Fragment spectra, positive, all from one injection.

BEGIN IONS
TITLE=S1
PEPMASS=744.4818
603.4609 100 C37H63O6+
184.0726 78
604.4644 48
605.4735 20 C37H65O6+
589.4837 16 C37H65O5+
273.1830 14 C18H25O2+
291.1963 13
313.2748 13 C22H35N+•
744.4821 11 precursor
133.1001 10 C10H13+
END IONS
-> Tentative composition C39H71NO10P+. It comes off at 9.1 min.

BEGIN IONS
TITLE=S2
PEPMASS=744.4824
603.4618 100 C37H63O6+
184.0730 67
604.4659 44
605.4765 35 C37H65O6+
313.2736 22 C19H37O3+
566.4790 17 C34H64NO5+
293.2123 15 C21H27N+•
584.4825 13
273.1833 12 C18H25O2+
606.4752 11 C37H67O4P+•
END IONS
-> Tentative composition C39H71NO10P+. It comes off at 9.1 min.

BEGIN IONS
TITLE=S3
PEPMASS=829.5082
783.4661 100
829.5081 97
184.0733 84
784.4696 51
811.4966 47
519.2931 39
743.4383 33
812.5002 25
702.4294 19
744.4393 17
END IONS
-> Losses from the precursor: H2O to 811.4966, C2H6O to 783.4661. No confident formula. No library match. It comes off at 9.2 min.

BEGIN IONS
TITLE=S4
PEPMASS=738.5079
597.4875 100 C39H65O4+
598.4896 54
184.0727 20
261.2223 12
599.4920 11
317.2438 8
337.2780 7
123.1180 6
95.0846 6 C7H11+
335.2622 5
END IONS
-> Composition C41H73NO8P+; not identified further. Class: Glycerophospholipids. A better scan would help confirm this. It comes off at 9.2 min.

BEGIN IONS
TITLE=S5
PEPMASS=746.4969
571.4723 100 C37H63O4+
572.4747 49
313.2732 24 C19H37O3+
587.4670 19 C37H63O5+
605.4771 12 C37H65O6+
184.0726 11
315.2317 11 C21H31O2+
467.3730 10 C28H51O5+
180.1377 10 C11H18NO+
239.2369 9 C16H31O+
END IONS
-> Tentative composition C39H73NO10P+. A better scan would help confirm this. It comes off at 9.2 min.

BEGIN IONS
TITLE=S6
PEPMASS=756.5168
597.4871 100 C39H65O4+
598.4902 46
613.4824 24 C39H65O5+
614.4872 12
315.2318 11 C21H31O2+
599.4937 9
259.2046 8 C18H27O+
184.0730 6
595.4720 4 C39H63O4+
277.2154 4 C18H29O2+
END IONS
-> Tentative composition C41H75NO9P+. It comes off at 9.3 min.

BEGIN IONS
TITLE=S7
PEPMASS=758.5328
599.5027 100 C39H67O4+
600.5059 45
184.0731 24
597.4879 16 C39H65O4+
614.4852 15
601.5101 9
263.2361 9 C18H31O+
598.4907 8
337.2742 7 C21H37O3+
619.4937 6 C38H67O6+
END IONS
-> Tentative composition C41H77NO9P+. This ion alone may not settle the call. It comes off at 9.4 min.

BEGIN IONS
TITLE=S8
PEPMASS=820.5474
184.0730 100
637.4804 74
820.5447 58 precursor
761.4716 51 C41H71NaO9P+ (C3H9N lost)
635.4635 51
638.4836 36
762.4769 27 C41H72NaO9P+•
146.9813 21 C2H5NaO4P+
818.5300 21
636.4669 20
END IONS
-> Tentative composition C44H80NNaO9P+. It comes off at 9.4 min.

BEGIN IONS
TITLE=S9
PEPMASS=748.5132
573.4874 100 C37H65O4+
574.4912 43
605.4783 27 C37H65O6+
184.0732 22
313.2740 18 C19H37O3+
589.4811 15 C37H65O5+
467.3721 14 C28H51O5+
606.4814 13 C33H69NO6P+
180.1390 13
352.1521 12
END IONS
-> Ion C39H75NO10P+, likely [M+H]+ of C39H74NO10P; structure open. It comes off at 9.5 min.

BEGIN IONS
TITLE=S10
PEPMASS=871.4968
283.0188 100 C6H13NaO9P+
853.4834 32 C43H75NaO13P+ (H2O lost)
854.4871 20 C43H76NaO13P+•
184.0731 16
571.4705 12
593.4542 11
611.4657 10
595.4698 9
871.4916 8
284.0218 7
END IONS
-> Probably PI 34:3;O, C43H77O14P, as [M+Na]+. It comes off at 9.6 min.

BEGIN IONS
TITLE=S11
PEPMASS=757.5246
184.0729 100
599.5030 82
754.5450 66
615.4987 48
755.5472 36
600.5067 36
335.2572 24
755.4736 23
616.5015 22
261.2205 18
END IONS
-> No confident formula. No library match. It comes off at 9.6 min.

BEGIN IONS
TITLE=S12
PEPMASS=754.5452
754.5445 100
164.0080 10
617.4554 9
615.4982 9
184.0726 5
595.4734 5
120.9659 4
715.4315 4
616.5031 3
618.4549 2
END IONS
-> No confident formula. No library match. It comes off at 9.7 min.

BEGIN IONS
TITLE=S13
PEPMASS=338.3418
97.1007 100 C7H13+
135.1163 93 C10H15+
121.1011 77 C9H13+
149.1319 76 C11H17+
338.3413 74 precursor
83.0857 73 C6H11+
95.0854 71 C7H11+
100.0754 57 C5H10NO+
114.0907 56 C6H12NO+
109.1005 55 C8H13+
END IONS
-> Ion C22H44NO+, likely [M+H]+ of C22H43NO; structure open. It comes off at 9.8 min.

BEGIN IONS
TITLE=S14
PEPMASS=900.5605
597.4875 100 C39H65O4+
305.9799 87
598.4897 53
184.0728 22
306.9814 16
599.4910 13
188.0926 8
220.0383 7
307.9835 6
800.5251 6
END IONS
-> Tentative composition C47H83NO13P+. Class: Glycerophospholipids. It comes off at 9.9 min.

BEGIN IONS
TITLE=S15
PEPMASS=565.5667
310.3104 100 C20H40NO+
282.2791 84 C18H36NO+
299.3052 26 C18H39N2O+
311.3129 22
283.2824 19
281.2944 19 C18H37N2+
327.3355 18 C20H43N2O+
309.3261 16 C20H41N2+
565.5670 9 precursor
328.3390 5
END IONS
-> Tentatively N-[2-(hexadecanoylamino)ethyl]octadecanamide, CCCCCCCCCCCCCCCCCC(=O)NCCNC(=O)CCCCCCCCCCCCCCC or a related isomer (C36H72N2O2, [M+H]+). It comes off at 10.0 min.
Possible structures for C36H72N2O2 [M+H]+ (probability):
- N-[2-(hexadecanoylamino)ethyl]octadecanamide, CCCCCCCCCCCCCCCCCC(=O)NCCNC(=O)CCCCCCCCCCCCCCC (0.49)
- other (0.51)

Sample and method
Source given for the study: food metagenome
Instrument: maXis
Preparation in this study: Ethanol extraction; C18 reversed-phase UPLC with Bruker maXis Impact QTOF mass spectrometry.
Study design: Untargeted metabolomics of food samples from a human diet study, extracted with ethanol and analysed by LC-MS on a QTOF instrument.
This injection: method: C18 RP-UPLC, Bruker maXis Impact QTOF; extract: ethanol; material: food
Project: ONR - Human Diet - QTOF
Accession: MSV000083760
